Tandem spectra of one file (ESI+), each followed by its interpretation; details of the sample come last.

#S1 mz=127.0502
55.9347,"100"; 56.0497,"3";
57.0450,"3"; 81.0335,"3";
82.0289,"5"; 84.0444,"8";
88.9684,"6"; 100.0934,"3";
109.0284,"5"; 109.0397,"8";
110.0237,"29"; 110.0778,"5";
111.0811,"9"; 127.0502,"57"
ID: C5H7N2O2+; most likely C5H6N2O2 as [M+H]+. No structure assigned. The spectrum may be mixed. Eluted at 2.8 min. CE 40.

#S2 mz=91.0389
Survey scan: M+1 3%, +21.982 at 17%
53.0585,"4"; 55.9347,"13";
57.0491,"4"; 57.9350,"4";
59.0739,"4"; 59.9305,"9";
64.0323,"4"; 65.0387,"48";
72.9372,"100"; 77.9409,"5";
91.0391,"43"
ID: C3H7O3+; most likely C3H6O3 as [M+H]+. No structure assigned. Eluted at 2.7 min. CE 40.

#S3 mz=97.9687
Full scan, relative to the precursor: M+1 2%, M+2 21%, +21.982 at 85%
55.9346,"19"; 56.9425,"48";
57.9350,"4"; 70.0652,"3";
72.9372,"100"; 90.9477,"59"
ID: Likely inorganic or metal-containing ion. Eluted at 2.8 min. CE 40.

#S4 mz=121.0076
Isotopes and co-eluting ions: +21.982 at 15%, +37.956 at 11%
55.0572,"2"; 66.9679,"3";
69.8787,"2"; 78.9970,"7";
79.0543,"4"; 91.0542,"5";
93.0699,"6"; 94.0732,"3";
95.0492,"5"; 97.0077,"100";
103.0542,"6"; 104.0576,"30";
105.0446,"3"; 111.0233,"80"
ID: Formula: undetermined. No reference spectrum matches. Eluted at 2.8 min. CE 40.

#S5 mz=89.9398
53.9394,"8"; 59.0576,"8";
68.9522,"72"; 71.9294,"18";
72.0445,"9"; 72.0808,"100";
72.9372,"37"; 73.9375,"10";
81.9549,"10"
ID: Likely inorganic or metal-containing ion. The spectrum may be mixed. Eluted at 2.8 min. CE 40.

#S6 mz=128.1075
98.0778,"7"; 100.0934,"12";
101.0694,"5"; 111.0811,"69" C7H11O+;
128.1077,"100" precursor
ID: Ion formula probably C7H14NO+. Eluted at 2.7 min. CE 40.

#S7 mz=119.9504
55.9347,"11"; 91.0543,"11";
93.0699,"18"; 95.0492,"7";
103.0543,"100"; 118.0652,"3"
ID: Formula: undetermined. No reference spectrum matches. The spectrum may be mixed. Eluted at 2.8 min. CE 40.

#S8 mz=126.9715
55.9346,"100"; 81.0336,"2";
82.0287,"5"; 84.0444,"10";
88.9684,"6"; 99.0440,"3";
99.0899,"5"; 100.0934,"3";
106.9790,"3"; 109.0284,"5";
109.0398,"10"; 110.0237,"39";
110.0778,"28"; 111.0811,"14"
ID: Probably not a sample metabolite as such: iron adduct ion, FeC3H5NO+. The spectrum may be mixed. Eluted at 2.7 min. CE 40.

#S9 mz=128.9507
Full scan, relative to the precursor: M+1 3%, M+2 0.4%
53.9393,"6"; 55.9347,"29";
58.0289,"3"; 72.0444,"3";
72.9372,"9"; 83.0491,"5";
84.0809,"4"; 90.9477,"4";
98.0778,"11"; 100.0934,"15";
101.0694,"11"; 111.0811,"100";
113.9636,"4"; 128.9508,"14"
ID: Probably not a sample metabolite as such: iron adduct ion, FeC2H3NO2+. Eluted at 2.7 min. CE 40.

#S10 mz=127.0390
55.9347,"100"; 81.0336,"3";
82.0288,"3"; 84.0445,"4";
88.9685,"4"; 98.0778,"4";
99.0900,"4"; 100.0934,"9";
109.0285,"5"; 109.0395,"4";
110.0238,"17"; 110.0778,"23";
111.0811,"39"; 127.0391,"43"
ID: Ion formula probably C6H7O3+. Much of the strong signal is not assigned to this ion. The spectrum may be mixed. Eluted at 2.7 min. CE 40.

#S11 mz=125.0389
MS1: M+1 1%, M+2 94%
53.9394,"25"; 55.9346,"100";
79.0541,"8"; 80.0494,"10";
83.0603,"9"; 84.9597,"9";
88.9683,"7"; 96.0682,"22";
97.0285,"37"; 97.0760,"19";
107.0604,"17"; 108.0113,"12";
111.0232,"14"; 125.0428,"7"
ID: Mass differences fit NH3 to 108.0113. Formula: undetermined. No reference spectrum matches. Eluted at 2.9 min. CE 40.

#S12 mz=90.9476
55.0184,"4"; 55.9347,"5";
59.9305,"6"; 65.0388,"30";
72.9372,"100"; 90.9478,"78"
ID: Mass differences fit H2O to 72.9372. Formula: undetermined. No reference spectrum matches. The spectrum may be mixed. Eluted at 2.6 min. CE 40.

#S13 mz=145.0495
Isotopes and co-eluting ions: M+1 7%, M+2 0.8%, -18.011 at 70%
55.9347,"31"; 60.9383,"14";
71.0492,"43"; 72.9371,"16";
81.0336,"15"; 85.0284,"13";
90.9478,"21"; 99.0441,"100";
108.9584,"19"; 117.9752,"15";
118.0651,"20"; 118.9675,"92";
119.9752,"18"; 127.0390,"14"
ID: Ion formula C6H9O4+; adduct and structure open. Much of the strong signal is not assigned to this ion. Eluted at 2.5 min. CE 40.

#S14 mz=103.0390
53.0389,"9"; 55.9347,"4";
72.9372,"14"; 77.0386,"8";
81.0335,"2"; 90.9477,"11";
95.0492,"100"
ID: Ion formula C4H7O3+; adduct and structure open. This scan alone may not settle the call. The spectrum may be mixed. Eluted at 2.7 min. CE 40.

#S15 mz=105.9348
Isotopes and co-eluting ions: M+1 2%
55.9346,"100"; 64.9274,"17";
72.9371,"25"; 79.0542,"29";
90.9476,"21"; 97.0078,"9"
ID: Likely inorganic or metal-containing ion. Eluted at 2.7 min. CE 40.

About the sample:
Sample origin: Homo sapiens
MS platform: Thermo Q Exactive HF-X Orbitrap
Material: monocytes (cultured cells)
Method: reversed phase C18, positive mode
Treatment: beta-glucan
This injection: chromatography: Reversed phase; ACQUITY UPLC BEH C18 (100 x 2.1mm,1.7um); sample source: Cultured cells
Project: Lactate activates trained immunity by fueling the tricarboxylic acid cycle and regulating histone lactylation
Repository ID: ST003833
